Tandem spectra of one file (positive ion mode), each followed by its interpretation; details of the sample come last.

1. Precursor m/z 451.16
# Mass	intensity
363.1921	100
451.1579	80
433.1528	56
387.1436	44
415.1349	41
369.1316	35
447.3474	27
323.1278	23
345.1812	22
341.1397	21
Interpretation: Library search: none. No formula scored well. Observed at 4.2 min.

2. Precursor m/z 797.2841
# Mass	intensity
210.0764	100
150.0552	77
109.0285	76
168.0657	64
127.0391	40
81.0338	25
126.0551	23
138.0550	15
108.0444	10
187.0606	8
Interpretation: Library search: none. No formula scored well. By mass alone: 168.0657 C8H10NO3+, 138.0550 C7H8NO2+, 127.0391 C6H7O3+, 126.0551 C6H8NO2+, 109.0285 C6H5O2+, 108.0444 C6H6NO+, 81.0338 C5H5O+. Observed at 4.2 min.

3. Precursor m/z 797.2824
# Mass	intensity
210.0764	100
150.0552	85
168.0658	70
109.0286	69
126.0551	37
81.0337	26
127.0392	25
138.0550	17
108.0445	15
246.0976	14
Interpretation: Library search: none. No formula scored well. By mass alone: 168.0658 C8H10NO3+, 138.0550 C7H8NO2+, 127.0392 C6H7O3+, 126.0551 C6H8NO2+, 109.0286 C6H5O2+, 108.0445 C6H6NO+, 81.0337 C5H5O+. Observed at 4.2 min.

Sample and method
Source given for the study: environmental samples
Instrument: Q Exactive
Sample metadata: extract: PPL solid-phase extraction, methanol elution; method: C18 reverse phase, positive ESI, Q Exactive; material: seawater dissolved organic matter; latitude and longitude as deposited: 34.85 N, 121.47 W
Study: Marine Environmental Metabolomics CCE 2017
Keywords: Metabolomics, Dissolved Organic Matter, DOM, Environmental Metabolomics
